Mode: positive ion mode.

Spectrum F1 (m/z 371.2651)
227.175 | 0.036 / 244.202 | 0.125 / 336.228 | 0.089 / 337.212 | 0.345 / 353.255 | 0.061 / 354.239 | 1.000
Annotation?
Tentatively N'-[6-[(6-amino-6-oxohexanoyl)amino]hexyl]hexanediamide, NC(=O)CCCCC(=O)NCCCCCCNC(=O)CCCCC(N)=O or a related isomer (C18H34N4O4, [M+H]+). (p = 0.50). RT = 19.3 min.
Structure candidates for C18H34N4O4 [M+H]+, most likely first: N'-[6-[(6-amino-6-oxohexanoyl)amino]hexyl]hexanediamide, NC(=O)CCCCC(=O)NCCCCCCNC(=O)CCCCC(N)=O, p=0.23; something else, p=0.77
Assigned peaks: 354.239: C18H32N3O4+ (NH3 lost); 353.255: C18H33N4O3+ (H2O lost); 336.228: C18H30N3O3+ (H2O + NH3 lost); 244.202: C12H26N3O2+

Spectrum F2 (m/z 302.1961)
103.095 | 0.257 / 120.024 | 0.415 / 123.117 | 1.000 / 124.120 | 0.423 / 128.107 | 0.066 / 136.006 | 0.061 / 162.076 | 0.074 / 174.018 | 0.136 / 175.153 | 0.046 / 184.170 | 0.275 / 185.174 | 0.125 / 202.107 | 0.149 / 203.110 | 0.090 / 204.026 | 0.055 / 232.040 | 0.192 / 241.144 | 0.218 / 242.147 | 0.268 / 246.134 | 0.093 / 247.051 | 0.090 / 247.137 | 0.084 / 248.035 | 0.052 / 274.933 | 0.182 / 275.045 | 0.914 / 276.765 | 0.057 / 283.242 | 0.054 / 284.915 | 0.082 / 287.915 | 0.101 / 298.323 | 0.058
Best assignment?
Ion C15H28NO5+, likely [M+H]+ of C15H27NO5; structure open. Much of the strong signal is not assigned to this ion. RT = 19.4 min

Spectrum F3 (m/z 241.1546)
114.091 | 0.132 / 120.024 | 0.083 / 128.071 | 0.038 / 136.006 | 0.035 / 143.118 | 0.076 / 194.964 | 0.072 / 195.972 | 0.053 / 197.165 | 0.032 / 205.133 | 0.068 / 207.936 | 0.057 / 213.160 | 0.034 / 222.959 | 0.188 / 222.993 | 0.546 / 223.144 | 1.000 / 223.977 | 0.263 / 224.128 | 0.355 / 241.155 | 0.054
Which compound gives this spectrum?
Ion C12H21N2O3+, likely [M+H]+ of C12H20N2O3; structure open. (p = 0.87). RT = 19.4 min.
Assigned peaks: 241.155: C12H21N2O3+ precursor; 224.128: C12H18NO3+ (NH3 lost); 223.144: C12H19N2O2+ (H2O lost); 205.133: C12H17N2O+ (2 H2O lost); 143.118: C7H15N2O+ (C5H6O2 lost); 114.091: C6H12NO+

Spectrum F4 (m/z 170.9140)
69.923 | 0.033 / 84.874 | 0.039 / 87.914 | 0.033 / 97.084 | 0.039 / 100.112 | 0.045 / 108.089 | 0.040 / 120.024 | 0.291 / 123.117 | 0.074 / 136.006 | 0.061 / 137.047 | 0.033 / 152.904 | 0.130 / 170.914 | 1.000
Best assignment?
Tentative composition C2H3Cl3NaO+. RT = 19.6 min

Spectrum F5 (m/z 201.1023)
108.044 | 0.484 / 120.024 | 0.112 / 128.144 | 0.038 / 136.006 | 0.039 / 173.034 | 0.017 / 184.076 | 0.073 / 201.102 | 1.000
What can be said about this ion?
[M+H]+ of C12H12N2O; probably 4,4`-Oxydianiline, Nc1ccc(Oc2ccc(N)cc2)cc1 or a near isomer. Likely class: Benzene and substituted derivatives. (p = 0.86). RT = 19.6 min.
Structure candidates for C12H12N2O [M+H]+, most likely first: 4,4`-Oxydianiline, Nc1ccc(Oc2ccc(N)cc2)cc1, p=0.46; something else, p=0.54
Assigned peaks: 201.102: C12H13N2O+ precursor; 184.076: C12H10NO+ (NH3 lost); 108.044: C6H6NO+ (C6H7N lost)

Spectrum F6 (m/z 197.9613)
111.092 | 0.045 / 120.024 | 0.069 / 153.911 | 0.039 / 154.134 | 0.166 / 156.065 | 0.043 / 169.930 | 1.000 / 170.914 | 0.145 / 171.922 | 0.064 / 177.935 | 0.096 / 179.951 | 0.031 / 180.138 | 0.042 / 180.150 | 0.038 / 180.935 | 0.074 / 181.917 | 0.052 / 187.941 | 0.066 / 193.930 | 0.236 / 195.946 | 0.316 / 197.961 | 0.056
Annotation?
Reads as inorganic or metal-containing ion. (p = 0.80). RT = 19.7 min

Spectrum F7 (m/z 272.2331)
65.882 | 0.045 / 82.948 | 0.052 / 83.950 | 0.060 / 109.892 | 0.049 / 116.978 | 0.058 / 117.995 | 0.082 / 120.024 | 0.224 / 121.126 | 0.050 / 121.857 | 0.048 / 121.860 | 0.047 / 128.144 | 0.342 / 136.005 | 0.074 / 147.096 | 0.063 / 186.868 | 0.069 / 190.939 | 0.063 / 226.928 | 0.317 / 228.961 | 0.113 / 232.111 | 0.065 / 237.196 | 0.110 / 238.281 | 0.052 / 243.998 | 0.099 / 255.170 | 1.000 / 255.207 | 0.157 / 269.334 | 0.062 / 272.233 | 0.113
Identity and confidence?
Neutral losses: NH3 to 255.207, H2O + NH3 to 237.196. Low-mass fragments fit 128.144 C8H18N+. RT = 19.7 min

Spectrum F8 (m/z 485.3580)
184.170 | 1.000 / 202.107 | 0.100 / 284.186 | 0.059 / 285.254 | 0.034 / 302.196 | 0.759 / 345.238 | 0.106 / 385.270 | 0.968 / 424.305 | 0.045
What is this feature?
Ranked ion formulas (unconfirmed): C26H49N2O6+, score 0.46. RT = 19.9 min

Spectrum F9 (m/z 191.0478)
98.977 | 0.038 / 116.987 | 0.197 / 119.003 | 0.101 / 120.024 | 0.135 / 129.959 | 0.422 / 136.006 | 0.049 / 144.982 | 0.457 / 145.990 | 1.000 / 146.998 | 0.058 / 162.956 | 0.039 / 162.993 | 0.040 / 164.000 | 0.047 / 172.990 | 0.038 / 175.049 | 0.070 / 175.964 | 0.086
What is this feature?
Reads as metal adduct ion. (p = 0.59). RT = 19.9 min

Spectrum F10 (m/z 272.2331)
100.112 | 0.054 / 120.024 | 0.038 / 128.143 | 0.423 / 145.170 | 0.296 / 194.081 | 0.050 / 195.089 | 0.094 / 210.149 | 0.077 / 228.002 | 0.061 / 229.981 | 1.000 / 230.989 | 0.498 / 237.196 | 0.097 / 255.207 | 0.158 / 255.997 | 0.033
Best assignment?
Neutral losses: NH3 to 255.207. Low-mass fragments fit 145.170 C8H21N2+, 128.143 C8H18N+, 100.112 C6H14N+. RT = 20.1 min

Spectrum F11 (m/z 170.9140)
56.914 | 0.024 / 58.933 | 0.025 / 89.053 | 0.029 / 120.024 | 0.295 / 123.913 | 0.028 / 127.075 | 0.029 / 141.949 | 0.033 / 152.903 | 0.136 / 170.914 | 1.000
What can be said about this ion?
Tentative composition C2H3Cl3NaO+. RT = 20.2 min

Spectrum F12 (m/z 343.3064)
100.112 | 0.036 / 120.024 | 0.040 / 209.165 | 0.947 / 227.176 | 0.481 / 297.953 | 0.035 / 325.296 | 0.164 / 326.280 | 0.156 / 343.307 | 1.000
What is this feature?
The ion is C18H39N4O2+. RT = 20.2 min

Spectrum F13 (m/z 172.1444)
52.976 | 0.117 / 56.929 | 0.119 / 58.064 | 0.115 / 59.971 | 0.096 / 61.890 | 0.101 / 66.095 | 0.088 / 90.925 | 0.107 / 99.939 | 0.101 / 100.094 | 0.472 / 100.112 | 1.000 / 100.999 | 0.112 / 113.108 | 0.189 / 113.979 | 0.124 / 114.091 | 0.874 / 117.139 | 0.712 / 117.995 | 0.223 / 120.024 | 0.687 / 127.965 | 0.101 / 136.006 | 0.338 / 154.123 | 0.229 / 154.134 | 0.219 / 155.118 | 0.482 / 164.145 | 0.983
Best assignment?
Ion C8H18N3O+, likely [M+H]+ of C8H17N3O; structure open. Much of the strong signal is not assigned to this ion. RT = 20.4 min

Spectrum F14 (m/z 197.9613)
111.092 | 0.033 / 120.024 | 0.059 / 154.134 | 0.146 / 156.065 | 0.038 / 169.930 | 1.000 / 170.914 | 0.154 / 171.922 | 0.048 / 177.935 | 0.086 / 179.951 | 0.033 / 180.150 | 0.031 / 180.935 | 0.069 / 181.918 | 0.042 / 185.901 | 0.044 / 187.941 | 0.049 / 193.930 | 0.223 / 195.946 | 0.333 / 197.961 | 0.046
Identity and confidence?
Reads as inorganic or metal-containing ion. (p = 0.80). RT = 20.4 min

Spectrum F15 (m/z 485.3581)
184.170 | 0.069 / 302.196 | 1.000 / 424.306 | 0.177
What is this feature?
Tentative composition C26H49N2O6+. (p = 0.54). RT = 20.5 min.
Structure candidates for C26H48N2O6 [M+H]+, most likely first: CC1(C)CC(OC(=O)CCC(=O)OC2CC(C)(C)N(CCO)C(C)(C)C2)CC(C)(C)N1CCO, p=0.09; CCON1C(C)(C)CC(OC(=O)CCC(=O)OC2CC(C)(C)N(OCC)C(C)(C)C2)CC1(C)C, p=0.09; CC(O)N1C(C)(C)CC(OC(=O)CCC(=O)OC2CC(C)(C)N(C(C)O)C(C)(C)C2)CC1(C)C, p=0.04; CC1(C)CC(O)CC(C)(C)N1CCOC(=O)CCC(=O)OCCN1C(C)(C)CC(O)CC1(C)C (in silico), p=0.03; something else, p=0.75
Assigned peaks: 424.306: C24H42NO5+ (C2H7NO lost); 302.196: C15H28NO5+; 184.170: C11H22NO+

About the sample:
Source given for the study: environmental samples
MS platform: LTQ Orbitrap Velos Pro
Health: hydraulic fracturing impacted
Setting: Alex Branch stream
Treatment: DBNPA biocide
Time: day 0
Microcosm type: biotic
Material: stream water
Data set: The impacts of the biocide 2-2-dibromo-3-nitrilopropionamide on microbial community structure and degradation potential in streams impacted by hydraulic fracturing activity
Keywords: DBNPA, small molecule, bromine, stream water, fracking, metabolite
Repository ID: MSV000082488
